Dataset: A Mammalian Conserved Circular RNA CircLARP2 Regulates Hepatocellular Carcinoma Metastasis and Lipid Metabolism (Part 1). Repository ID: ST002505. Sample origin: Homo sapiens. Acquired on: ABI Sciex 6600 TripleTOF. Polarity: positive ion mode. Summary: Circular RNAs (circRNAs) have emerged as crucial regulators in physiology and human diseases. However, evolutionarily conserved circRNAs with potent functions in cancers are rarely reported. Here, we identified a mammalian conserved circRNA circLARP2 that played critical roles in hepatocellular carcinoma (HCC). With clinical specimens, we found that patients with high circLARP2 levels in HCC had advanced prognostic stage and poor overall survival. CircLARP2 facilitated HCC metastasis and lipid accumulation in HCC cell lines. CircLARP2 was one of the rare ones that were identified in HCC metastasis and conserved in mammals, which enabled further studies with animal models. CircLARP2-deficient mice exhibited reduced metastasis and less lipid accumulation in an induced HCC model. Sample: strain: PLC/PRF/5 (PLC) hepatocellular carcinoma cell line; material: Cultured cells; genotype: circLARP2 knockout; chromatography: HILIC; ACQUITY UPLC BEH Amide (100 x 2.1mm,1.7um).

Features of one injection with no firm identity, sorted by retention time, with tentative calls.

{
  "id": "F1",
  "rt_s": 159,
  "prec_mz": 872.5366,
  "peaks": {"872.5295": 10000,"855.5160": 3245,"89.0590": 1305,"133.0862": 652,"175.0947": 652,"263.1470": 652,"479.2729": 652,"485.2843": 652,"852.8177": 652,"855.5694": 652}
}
Precursor loses NH3 to 855.5160. Low-mass fragments fit 89.0590 C4H9O2+. Often a marker: 89.0590 (polyethylene glycol unit); isomers are possible.

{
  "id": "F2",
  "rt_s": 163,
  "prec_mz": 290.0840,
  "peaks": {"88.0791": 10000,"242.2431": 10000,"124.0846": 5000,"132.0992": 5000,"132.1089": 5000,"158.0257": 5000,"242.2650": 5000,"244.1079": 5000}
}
The ion is C10H13N5NaO4+. This ion alone may not settle the call.

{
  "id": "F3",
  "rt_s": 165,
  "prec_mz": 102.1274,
  "peaks": {"41.0401": [10000, "C3H5+ (C3H11N lost)"],"43.0546": [8638, "C3H7+ (C3H9N lost)"],"43.0177": 1736}
}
The ion is C6H16N+. Likely class: Organonitrogen compounds.

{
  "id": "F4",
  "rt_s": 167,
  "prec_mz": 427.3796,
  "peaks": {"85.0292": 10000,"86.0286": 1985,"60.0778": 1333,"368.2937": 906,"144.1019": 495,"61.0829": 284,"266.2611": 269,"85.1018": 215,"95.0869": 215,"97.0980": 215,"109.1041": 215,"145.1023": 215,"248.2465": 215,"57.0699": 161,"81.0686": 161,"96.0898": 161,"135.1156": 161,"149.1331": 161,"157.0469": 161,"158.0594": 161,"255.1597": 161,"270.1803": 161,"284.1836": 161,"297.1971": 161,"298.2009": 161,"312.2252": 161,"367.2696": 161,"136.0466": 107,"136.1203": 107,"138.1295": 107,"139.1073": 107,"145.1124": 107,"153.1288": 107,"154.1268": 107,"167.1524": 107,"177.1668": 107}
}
Low-mass fragments fit 85.0292 C4H5O2+. Formula candidates: C26H51O4+ 0.35.

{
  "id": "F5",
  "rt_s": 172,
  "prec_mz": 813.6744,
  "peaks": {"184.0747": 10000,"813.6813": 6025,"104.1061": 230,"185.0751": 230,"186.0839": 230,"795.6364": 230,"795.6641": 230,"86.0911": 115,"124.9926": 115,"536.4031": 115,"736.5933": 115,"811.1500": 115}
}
Likely the lipid SM 42:2;O2 (C47H93N2O6P, [M+H]+).

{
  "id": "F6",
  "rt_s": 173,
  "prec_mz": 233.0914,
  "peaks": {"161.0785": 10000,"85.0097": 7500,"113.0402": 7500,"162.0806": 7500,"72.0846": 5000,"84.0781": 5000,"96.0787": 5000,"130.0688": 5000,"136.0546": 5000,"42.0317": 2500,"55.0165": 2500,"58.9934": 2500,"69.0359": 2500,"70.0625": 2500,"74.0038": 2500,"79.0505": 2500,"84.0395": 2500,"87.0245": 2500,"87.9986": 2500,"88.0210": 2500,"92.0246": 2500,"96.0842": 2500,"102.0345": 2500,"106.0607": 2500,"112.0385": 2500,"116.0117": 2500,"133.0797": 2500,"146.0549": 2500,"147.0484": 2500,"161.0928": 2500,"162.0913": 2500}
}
Low-mass fragments fit 102.0345 C7H4N+, 55.0165 C3H3O+.

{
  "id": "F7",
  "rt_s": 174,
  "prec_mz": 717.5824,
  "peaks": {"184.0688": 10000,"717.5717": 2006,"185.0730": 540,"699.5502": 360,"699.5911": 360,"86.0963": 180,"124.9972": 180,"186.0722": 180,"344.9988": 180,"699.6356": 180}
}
The ion is C40H82N2O6P+.

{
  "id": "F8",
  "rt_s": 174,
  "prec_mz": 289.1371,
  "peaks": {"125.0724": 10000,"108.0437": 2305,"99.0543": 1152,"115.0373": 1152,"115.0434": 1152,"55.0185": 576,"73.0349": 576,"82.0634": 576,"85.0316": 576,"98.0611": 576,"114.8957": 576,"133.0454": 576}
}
Low-mass fragments fit 98.0611 C5H8NO+, 55.0185 C3H3O+.

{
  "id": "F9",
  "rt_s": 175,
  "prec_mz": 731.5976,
  "peaks": {"184.0723": [10000, "C5H15NO4P+"],"731.6075": [3179, "C41H84N2O6P+ precursor"],"185.0727": 1112,"186.0719": 445,"729.5983": 445,"104.1044": 222,"177.1101": 222,"185.0861": 222,"358.9650": 222,"713.5259": 222,"713.5784": 222,"729.5603": 222}
}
Ion formula probably C41H84N2O6P+. Likely class: Sphingolipids. A better scan would help confirm this.

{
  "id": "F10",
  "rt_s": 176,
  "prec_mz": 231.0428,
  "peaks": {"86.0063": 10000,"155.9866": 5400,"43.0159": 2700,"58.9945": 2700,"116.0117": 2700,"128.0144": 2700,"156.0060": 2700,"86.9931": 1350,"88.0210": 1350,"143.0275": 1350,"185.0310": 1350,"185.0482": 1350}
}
Formula candidates: C8H11N2O4S+ 0.78. Top candidate: [M+H]+ of C8H10N2O4S. Under C8H11N2O4S+: assigned ions: 143.0275 C5H7N2OS+, 88.0210 C3H6NS+, 86.0063 C3H4NS+, 58.9945 C2H3S+.

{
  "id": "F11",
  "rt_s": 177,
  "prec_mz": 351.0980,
  "peaks": {"185.0711": [10000, "C11H9N2O+"],"203.0863": [10000, "C8H15N2O2S+"],"70.0672": 6665,"91.0553": [6665, "C7H7+"],"176.0759": 6665,"218.0262": [6665, "C11H8NO2S+"],"57.0454": [3333, "C2H5N2+"],"85.0084": 3333,"91.0459": 3333,"97.0425": 3333,"99.0517": 3333,"112.9999": 3333,"116.0511": 3333,"146.0549": 3333,"159.0979": 3333,"160.0476": 3333,"160.0689": 3333,"187.0972": [3333, "C9H15O4+"],"192.0619": 3333,"192.0736": 3333,"199.0871": [3333, "C12H11N2O+"],"201.0768": [3333, "C9H13O5+"],"204.0527": 3333,"217.0956": [3333, "C12H13N2O2+"],"283.1111": 3333}
}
Ion formula probably C16H19N2O5S+. The call may need more than this one scan.
Ranked candidates for C16H18N2O5S [M+H]+: Penicillin X, CC1(C)SC2C(NC(=O)Cc3ccc(O)cc3)C(=O)N2C1C(=O)O 0.17; penicillin v, CC1(C)SC2C(NC(=O)COc3ccccc3)C(=O)N2C1C(=O)O 0.06; CC1(C)SC2C(=O)C(NC(=O)Cc3ccc(O)cc3)N2C1C(=O)O 0.04; none of these 0.73

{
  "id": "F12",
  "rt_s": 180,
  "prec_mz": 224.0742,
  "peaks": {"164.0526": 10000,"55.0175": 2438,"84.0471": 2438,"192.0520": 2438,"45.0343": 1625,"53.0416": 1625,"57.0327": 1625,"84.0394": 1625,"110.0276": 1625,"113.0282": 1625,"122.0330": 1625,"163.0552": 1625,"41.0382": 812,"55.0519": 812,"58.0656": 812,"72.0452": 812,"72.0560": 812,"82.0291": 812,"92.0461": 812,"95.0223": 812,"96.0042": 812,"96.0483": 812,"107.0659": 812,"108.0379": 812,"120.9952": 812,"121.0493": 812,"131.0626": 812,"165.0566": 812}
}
Precursor loses C2H4O2 to 164.0526. Low-mass fragments fit 82.0291 C4H4NO+, 72.0452 C3H6NO+, 58.0656 C3H8N+, 57.0327 C3H5O+, 55.0175 C3H3O+, 45.0343 C2H5O+, 41.0382 C3H5+. Formula candidates: C11H14NO2S+ 0.45.

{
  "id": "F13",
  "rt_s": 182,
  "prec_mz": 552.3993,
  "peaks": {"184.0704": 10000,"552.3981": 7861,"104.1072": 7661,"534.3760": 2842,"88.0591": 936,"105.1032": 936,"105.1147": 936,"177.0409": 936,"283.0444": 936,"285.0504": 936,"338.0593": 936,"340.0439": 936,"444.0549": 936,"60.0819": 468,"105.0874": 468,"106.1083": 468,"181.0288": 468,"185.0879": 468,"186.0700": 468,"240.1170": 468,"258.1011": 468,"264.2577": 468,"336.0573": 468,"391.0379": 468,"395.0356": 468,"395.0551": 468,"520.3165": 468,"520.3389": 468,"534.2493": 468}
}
Likely formula C28H58NO7P ([M+H]+, ion C28H59NO7P+).

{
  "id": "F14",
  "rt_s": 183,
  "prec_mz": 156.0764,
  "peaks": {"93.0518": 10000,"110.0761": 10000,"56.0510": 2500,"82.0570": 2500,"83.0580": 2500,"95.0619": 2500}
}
Ion formula probably C6H10N3O2+. The call may need more than this one scan. Much of the strong signal is not assigned to this ion.

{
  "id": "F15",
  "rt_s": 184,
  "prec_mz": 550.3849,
  "peaks": {"104.1072": [10000, "C5H14NO+"],"550.3886": [8960, "C28H57NO7P+ precursor"],"184.0761": [8076, "C12H10NO+"],"532.3867": 2069,"86.0948": [484, "C5H12N+"],"258.1215": 484,"367.3170": [484, "C23H43O3+"],"548.3696": 484,"60.0787": 323,"548.3499": 323,"548.6592": 323,"71.0716": 161,"105.1119": 161,"166.0563": 161,"177.0484": 161,"179.0378": 161,"186.0738": 161,"254.8313": 161,"266.0906": 161,"281.0550": 161,"284.0927": 161,"295.0899": 161,"338.0413": 161,"367.2981": 161,"391.0546": 161,"442.0643": 161,"473.2856": 161,"473.3253": 161,"497.0551": 161,"548.6888": 161}
}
Likely the lipid LPC 20:1 (C28H56NO7P, [M+H]+).

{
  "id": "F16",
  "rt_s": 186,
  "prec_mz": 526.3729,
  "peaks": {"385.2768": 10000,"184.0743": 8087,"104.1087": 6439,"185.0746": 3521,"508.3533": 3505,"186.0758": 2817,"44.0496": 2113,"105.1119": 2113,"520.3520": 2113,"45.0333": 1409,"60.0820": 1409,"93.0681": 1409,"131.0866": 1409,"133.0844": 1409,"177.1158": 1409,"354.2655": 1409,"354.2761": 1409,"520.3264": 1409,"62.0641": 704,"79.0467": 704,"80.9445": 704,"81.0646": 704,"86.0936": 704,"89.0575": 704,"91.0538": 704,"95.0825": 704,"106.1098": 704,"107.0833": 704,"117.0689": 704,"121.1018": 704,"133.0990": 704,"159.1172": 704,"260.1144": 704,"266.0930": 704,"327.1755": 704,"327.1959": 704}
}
Low-mass fragments fit 159.1172 C12H15+, 121.1018 C9H13+, 60.0820 C3H10N+, 45.0333 C2H5O+, 44.0496 C2H6N+. The spectrum may be mixed.
